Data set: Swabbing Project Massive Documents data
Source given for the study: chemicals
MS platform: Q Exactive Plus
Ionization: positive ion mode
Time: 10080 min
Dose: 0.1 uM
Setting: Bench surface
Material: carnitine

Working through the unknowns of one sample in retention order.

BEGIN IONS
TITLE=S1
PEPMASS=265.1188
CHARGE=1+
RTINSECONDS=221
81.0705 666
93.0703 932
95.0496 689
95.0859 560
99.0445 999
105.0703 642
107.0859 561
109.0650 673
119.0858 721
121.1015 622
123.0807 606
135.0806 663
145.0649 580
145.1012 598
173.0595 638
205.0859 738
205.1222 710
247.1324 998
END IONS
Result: Ion formula probably C13H17N2O4+.
Assigned peaks: 205.0859: C12H13O3+ (loss of CH4N2O); 173.0595: C11H9O2+ (loss of C2H8N2O2); 145.1012: C11H13+; 145.0649: C10H9O+; 135.0806: C9H11O+; 119.0858: C9H11+; 109.0650: C7H9O+; 107.0859: C8H11+; 105.0703: C8H9+; 99.0445: C5H7O2+; 95.0859: C7H11+; 95.0496: C6H7O+; 93.0703: C7H9+; 81.0705: C6H9+

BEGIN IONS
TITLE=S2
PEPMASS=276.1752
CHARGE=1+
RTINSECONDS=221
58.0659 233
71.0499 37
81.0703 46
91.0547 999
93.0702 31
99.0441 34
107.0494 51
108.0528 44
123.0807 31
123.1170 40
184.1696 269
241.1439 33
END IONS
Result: Tentative formulas, best first: C20H22N+ 0.78. If right, neutral C20H21N, [M+H]+. Under C20H22N+: main product ions: 91.0547 C7H7+, 81.0703 C6H9+, 58.0659 C3H8N+. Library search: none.

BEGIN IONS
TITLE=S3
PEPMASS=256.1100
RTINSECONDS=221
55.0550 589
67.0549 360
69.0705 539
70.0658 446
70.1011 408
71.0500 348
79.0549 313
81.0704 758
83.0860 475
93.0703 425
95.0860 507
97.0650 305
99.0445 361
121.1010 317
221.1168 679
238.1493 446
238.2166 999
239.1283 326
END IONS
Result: Fragments with one fitting formula: 95.0860 C7H11+, 93.0703 C7H9+, 83.0860 C6H11+, 81.0704 C6H9+, 79.0549 C6H7+, 71.0500 C4H7O+, 70.0658 C4H8N+, 69.0705 C5H9+, 67.0549 C5H7+, 55.0550 C4H7+. Commonly read as 70.0658 (proline immonium), though other structures fit. Formula: undetermined. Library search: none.

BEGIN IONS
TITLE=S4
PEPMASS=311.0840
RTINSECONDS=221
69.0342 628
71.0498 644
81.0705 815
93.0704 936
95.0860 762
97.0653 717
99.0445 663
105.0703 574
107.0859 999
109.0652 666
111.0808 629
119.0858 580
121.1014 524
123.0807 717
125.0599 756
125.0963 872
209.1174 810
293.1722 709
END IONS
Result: Likely Sulfadimethoxine, COc1cc(NS(=O)(=O)c2ccc(N)cc2)nc(OC)n1 or a close isomer (C12H14N4O4S, [M+H]+). A better scan would help confirm this.
Structure candidates for C12H14N4O4S [M+H]+, most likely first: Sulfadimethoxine, COc1cc(NS(=O)(=O)c2ccc(N)cc2)nc(OC)n1, p=0.35; Sulfadoxine, COc1ncnc(NS(=O)(=O)c2ccc(N)cc2)c1OC, p=0.07; sulphamoprine, COc1cc(OC)nc(NS(=O)(=O)c2ccc(N)cc2)n1, p=0.05; other, p=0.53
Assigned peaks: 209.1174: C10H15N3O2+•; 125.0963: C8H13O+; 125.0599: C7H9O2+; 119.0858: C9H11+; 111.0808: C7H11O+; 109.0652: C7H9O+; 107.0859: C8H11+; 105.0703: C8H9+; 99.0445: C5H7O2+; 97.0653: C6H9O+; 95.0860: C7H11+; 93.0704: C7H9+; 81.0705: C6H9+; 71.0498: C4H7O+; 69.0342: C4H5O+

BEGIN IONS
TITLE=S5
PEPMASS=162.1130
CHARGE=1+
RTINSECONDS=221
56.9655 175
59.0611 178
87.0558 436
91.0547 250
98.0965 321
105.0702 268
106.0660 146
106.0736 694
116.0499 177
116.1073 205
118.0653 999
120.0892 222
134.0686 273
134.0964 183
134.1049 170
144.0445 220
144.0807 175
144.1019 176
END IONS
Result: The ion is C7H16NO3+.

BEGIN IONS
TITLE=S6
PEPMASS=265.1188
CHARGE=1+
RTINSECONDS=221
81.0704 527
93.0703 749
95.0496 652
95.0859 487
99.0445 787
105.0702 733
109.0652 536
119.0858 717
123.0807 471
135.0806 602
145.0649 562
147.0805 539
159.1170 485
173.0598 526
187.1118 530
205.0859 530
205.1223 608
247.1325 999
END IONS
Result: The ion is C13H17N2O4+. Class: Carboxylic acids and derivatives. A better scan would help confirm this.
Assigned peaks: 205.0859: C12H13O3+ (loss of CH4N2O); 173.0598: C11H9O2+ (loss of C2H8N2O2); 159.1170: C12H15+; 147.0805: C10H11O+; 145.0649: C10H9O+; 135.0806: C9H11O+; 119.0858: C9H11+; 109.0652: C7H9O+; 105.0702: C8H9+; 99.0445: C5H7O2+; 95.0859: C7H11+; 95.0496: C6H7O+; 93.0703: C7H9+; 81.0704: C6H9+

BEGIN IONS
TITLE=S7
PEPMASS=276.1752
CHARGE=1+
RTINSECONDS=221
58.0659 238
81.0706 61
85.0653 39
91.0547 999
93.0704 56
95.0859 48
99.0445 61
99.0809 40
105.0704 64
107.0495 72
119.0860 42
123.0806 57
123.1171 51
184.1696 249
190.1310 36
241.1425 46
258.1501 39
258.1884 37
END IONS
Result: Ion formula probably C20H22N+. The call may need more than this one scan.
Assigned peaks: 123.1171: C9H15+; 119.0860: C9H11+; 105.0704: C8H9+; 95.0859: C7H11+; 93.0704: C7H9+; 91.0547: C7H7+; 81.0706: C6H9+; 58.0659: C3H8N+

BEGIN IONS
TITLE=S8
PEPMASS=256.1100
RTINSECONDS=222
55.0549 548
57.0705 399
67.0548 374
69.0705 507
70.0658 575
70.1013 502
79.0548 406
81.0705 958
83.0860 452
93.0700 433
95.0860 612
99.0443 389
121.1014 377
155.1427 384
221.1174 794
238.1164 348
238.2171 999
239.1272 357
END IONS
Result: Fragments with one fitting formula: 95.0860 C7H11+, 93.0700 C7H9+, 83.0860 C6H11+, 81.0705 C6H9+, 79.0548 C6H7+, 70.0658 C4H8N+, 69.0705 C5H9+, 67.0548 C5H7+, 57.0705 C4H9+, 55.0549 C4H7+. Commonly read as 70.0658 (proline immonium), though other structures fit. Formula: undetermined. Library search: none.
